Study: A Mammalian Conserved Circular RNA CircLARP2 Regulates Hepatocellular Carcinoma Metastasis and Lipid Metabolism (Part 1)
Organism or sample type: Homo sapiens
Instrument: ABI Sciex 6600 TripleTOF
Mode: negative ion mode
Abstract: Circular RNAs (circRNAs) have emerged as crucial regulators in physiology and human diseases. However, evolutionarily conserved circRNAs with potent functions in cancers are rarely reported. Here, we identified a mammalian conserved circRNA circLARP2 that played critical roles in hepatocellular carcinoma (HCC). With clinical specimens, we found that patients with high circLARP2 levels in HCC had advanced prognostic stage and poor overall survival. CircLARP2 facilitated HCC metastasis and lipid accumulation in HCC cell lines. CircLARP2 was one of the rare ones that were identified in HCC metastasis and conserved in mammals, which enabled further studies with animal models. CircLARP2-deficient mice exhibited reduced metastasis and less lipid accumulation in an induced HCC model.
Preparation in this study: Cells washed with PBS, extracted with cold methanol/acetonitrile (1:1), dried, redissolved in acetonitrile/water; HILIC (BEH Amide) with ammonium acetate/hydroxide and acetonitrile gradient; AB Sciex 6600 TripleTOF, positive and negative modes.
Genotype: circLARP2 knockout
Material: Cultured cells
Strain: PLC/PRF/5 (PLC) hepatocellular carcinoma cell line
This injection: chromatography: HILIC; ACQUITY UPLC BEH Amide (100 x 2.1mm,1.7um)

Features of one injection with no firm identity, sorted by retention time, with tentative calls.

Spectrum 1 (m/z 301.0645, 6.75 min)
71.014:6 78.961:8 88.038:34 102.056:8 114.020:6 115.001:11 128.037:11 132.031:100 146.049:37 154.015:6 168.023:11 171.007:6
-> Fragments with one fitting formula: 114.020 C4H4NO3-, 102.056 C4H8NO2-, 71.014 C3H3O2-.

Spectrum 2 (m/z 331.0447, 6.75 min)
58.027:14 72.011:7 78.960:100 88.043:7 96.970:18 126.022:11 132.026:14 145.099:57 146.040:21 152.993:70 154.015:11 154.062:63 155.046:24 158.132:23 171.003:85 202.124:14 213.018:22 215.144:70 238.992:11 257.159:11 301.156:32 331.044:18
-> Tentatively 2'-Deoxyinosine-5'-monophosphate, O=c1nc[nH]c2c1ncn2C1CC(O)C(COP(=O)(O)O)O1 (C10H13N4O7P, [M-H]-).

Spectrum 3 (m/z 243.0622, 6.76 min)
42.001:11 59.013:6[C2H3O2- (loss of C7H8N2O4)] 67.034:11 70.028:6 71.013:22[C3H3O2- (loss of C6H8N2O4)] 78.957:11 82.032:22 84.044:6[C4H6NO- (loss of C5H5NO5)] 88.043:11 99.062:11 109.038:100 115.002:17[C4H3O4- (loss of C5H8N2O2)] 125.071:6[C6H9N2O- (loss of C3H2O5)] 126.043:6 127.053:95[C5H7N2O2- (loss of C4H4O4)] 128.038:22 137.071:11[C7H9N2O- (loss of C2H2O5)] 153.068:6[C7H9N2O2- (loss of C2H2O4)] 155.081:17[C7H11N2O2- (loss of C2O4)] 199.065:6
-> [M-H]- of C9H12N2O6; a weak lead is PyroGlu-Asp, O=C(O)CC(NC(=O)C1CCC(=O)N1)C(=O)O or something close to it. (p = 0.64).
Candidates for C9H12N2O6 [M-H]-, with the chance of each: PyroGlu-Asp, O=C(O)CC(NC(=O)C1CCC(=O)N1)C(=O)O: 64%; other: 36%

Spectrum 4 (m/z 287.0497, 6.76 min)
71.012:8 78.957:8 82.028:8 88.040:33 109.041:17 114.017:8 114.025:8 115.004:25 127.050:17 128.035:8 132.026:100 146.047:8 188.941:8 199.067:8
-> Fragments with one fitting formula: 115.004 C4H3O4-, 88.040 C3H6NO2-.

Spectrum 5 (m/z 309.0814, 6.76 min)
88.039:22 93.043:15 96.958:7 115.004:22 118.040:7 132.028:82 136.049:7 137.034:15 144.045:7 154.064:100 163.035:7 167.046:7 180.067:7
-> Fragments with one fitting formula: 115.004 C4H3O4-, 88.039 C3H6NO2-.

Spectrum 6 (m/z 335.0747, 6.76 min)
78.960:62[O3P-] 96.971:5[H2O4P-] 152.993:16 171.007:100[C3H8O6P- (loss of C6H12O5)] 243.023:16 335.077:24[C9H20O11P- (precursor)]
-> Likely formula C9H21O11P ([M-H]-, ion C9H20O11P-). (p = 0.90).
Candidates for C9H21O11P [M-H]-, with the chance of each: O=P(O)(OCC(O)CO)OCC(O)C(O)C(O)C(O)CO (in silico): 16%; other: 84%

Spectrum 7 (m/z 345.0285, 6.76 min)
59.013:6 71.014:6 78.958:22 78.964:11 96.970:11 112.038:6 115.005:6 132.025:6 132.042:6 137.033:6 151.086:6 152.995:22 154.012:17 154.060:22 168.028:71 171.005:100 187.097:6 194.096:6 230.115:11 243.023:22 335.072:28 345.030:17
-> Fragments with one fitting formula: 71.014 C3H3O2-, 59.013 C2H3O2-.

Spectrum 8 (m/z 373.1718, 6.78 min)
59.014:33[C2H3O2-] 115.001:33 121.030:33[C7H5O2-] 127.053:67[C5H7N2O2-] 128.034:33 132.022:33 139.088:33[C7H11N2O-] 143.045:33[C5H7N2O3-] 145.057:33 145.100:33[C6H13N2O2-] 151.086:33[C8H11N2O-] 168.112:33[C8H14N3O-] 179.044:33[C8H7N2O3- (loss of C7H18N2O4)] 187.072:33[C7H11N2O4- (loss of C8H14N2O3)] 239.144:100 240.099:33[C10H14N3O4- (loss of C5H11NO3)] 243.030:33 257.168:100 257.191:33 258.131:33[C7H20N3O7- (loss of C8H5N)] 258.145:33[C11H20N3O4- (loss of C4H5NO3)] 338.171:100
-> Ion formula probably C15H25N4O7-. This spectrum alone may not be enough to confirm it. (p = 0.56)

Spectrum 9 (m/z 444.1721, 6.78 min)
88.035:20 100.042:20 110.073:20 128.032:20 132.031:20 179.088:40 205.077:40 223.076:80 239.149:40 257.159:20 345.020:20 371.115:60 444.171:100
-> Fragments with one fitting formula: 100.042 C4H6NO2-.

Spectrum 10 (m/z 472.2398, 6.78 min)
114.056:9[C5H8NO2-] 115.054:32[C9H7-] 126.021:5[C5H4NO3-] 128.038:5 145.062:100[C5H9N2O3-] 146.049:5 167.084:7 173.058:5[C6H9N2O4-] 180.110:5 184.107:5[C8H14N3O2-] 185.050:5 224.104:5[C10H14N3O3-] 242.152:9 283.145:9[C17H19N2O2- (loss of C3H15N3O6)] 313.151:28[C13H21N4O5- (loss of C7H13NO3)] 354.218:9[C16H28N5O4- (loss of C4H6O4)] 398.206:24[C17H28N5O6- (loss of C3H6O2)] 410.198:7 428.207:77[C19H30N3O8- (loss of CH4N2)] 429.213:9 442.236:9 472.239:51[C20H34N5O8- (precursor)]
-> Ion formula probably C20H34N5O8-. This spectrum alone may not be enough to confirm it. (p = 0.73)

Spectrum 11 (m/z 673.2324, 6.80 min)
87.007:4[C3H3O3-] 134.047:4[C4H8NO4-] 290.091:22 328.031:4[C12H10NO10-] 328.054:11 470.129:4 522.031:4 572.166:8[C24H30NO15- (loss of CH11NO4)] 572.189:11 655.031:8 655.053:11 655.089:4 655.222:4[C25H39N2O18- (loss of H2O)] 673.234:100[C25H41N2O19- (precursor)]
-> Ion formula probably C25H41N2O19-. (p = 0.60).
Candidates for C25H42N2O19 [M-H]-, with the chance of each: Adgggg, CC(=O)NC1C(O)CC(OC2C(O)C(CO)OC(OC3C(O)C(CO)OC(O)C3NC(C)=O)C2O)(C(=O)O)OC1C(O)C(O)CO: 28%; 3'-SLN, CC(=O)NC1C(O)OC(CO)C(OC2OC(CO)C(O)C(OC3(C(=O)O)CC(O)C(NC(C)=O)C(C(O)C(O)CO)O3)C2O)C1O: 3%; other: 69%

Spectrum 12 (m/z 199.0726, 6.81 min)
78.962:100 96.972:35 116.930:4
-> Likely inorganic or metal-containing ion. (p = 0.80) The spectrum may be mixed.

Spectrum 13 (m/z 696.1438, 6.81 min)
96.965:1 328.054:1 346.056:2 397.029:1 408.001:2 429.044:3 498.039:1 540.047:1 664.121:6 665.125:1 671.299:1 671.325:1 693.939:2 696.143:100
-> Formula candidates: C29H30NO19- (score 0.34, explains 73%). Precursor loses CH4O to 664.121.

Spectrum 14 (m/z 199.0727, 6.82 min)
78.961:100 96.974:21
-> Likely inorganic or metal-containing ion. (p = 0.80)

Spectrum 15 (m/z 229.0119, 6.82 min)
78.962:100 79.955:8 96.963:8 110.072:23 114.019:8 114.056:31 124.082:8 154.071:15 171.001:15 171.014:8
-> Likely formula C5H11O8P ([M-H]-, ion C5H10O8P-). Much of the strong signal is not assigned to this ion.

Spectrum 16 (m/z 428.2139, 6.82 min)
97.042:5[C4H5N2O-] 98.028:5 114.055:50[C5H8NO2-] 115.053:62 127.053:10[C5H7N2O2-] 128.037:4[C5H6NO3-] 145.060:74 155.049:5[C11H7O-] 167.088:6[C13H11-] 180.118:16 184.111:7 239.146:5 242.154:10[C16H20NO- (loss of C2H10N4O6)] 255.177:8 283.143:13 299.167:5 312.201:12 354.212:40[C16H28N5O4- (loss of C2H2O3)] 398.195:21 410.201:8[C18H28N5O6- (loss of H2O)] 410.218:8 428.212:100[C18H30N5O7- (precursor)]
-> Likely formula C18H31N5O7 ([M-H]-, ion C18H30N5O7-). A better scan would help confirm this. (p = 0.87)

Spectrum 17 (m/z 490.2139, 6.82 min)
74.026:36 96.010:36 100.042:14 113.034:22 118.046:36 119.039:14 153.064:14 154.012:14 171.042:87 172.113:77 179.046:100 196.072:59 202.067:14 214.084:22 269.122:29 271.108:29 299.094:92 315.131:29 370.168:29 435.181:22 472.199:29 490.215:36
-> Precursor loses H2O to 472.199. Fragments with one fitting formula: 100.042 C4H6NO2-, 96.010 C4H2NO2-, 74.026 C2H4NO2-.

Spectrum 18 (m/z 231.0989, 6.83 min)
41.999:3 44.016:3 59.014:3 71.013:18[C3H3O2- (loss of C6H12N2O3)] 73.040:3 88.043:37 98.063:3 115.004:12[C4H3O4- (loss of C5H12N2O)] 115.088:100[C5H11N2O- (loss of C4H4O4)] 116.072:9[C5H10NO2- (loss of C4H5NO3)] 128.035:6[C5H6NO3- (loss of C4H9NO2)] 143.116:6 187.113:6
-> [M-H]- of C9H16N2O5; a weak lead is H-val-asp-oh, CC(C)C(N)C(=O)NC(CC(=O)O)C(=O)O or something close to it. Likely class: Carboxylic acids and derivatives. (p = 0.61).
Candidates for C9H16N2O5 [M-H]-, with the chance of each: H-val-asp-oh, CC(C)C(N)C(=O)NC(CC(=O)O)C(=O)O: 61%; other: 39%

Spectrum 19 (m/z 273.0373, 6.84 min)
72.007:13 78.960:100[O3P- (loss of C7H14O6)] 96.965:13 98.028:13 110.983:27 116.928:27
-> Ion formula probably C7H14O9P-. (p = 0.72).
Candidates for C7H15O9P [M-H]-, with the chance of each: Heptulose-2-Phosphate, CC1(OP(=O)(O)O)OC(CO)C(O)C(O)C1O: 12%; O=P(O)(O)OC1CC(O)C(O)C(C(O)CO)O1: 4%; 5-epi-Valiolol 7-phosphate, O=P(O)(O)OCC1(O)CC(O)C(O)C(O)C1O: 4%; COC1OC(COP(=O)(O)O)C(O)C(O)C1O: 3%; other: 77%

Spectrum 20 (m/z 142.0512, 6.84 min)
59.015:67[C2H3O2- (loss of C4H5NO)] 60.020:100
-> Likely formula C6H9NO3 ([M-H]-, ion C6H8NO3-). (p = 0.74)

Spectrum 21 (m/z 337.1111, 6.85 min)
61.991:7 88.042:7[C3H6NO2-] 96.971:7 98.056:7 128.038:7 132.034:21 146.044:7 152.999:7 154.064:21 160.051:7[C8H6N3O- (loss of C5H11N3O2S)] 171.012:46[C7H7O3S- (loss of C6H10N6)] 182.044:100 198.948:14 213.018:7 273.037:7
-> Ion formula probably C13H17N6O3S-. This ion alone may not settle the call. (p = 0.75) The spectrum may be mixed.

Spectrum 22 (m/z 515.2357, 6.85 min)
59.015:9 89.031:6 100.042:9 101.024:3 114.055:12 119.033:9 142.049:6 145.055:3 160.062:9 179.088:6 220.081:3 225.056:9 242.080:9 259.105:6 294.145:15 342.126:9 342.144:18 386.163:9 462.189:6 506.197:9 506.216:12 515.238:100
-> Fragments with one fitting formula: 100.042 C4H6NO2-, 59.015 C2H3O2-.
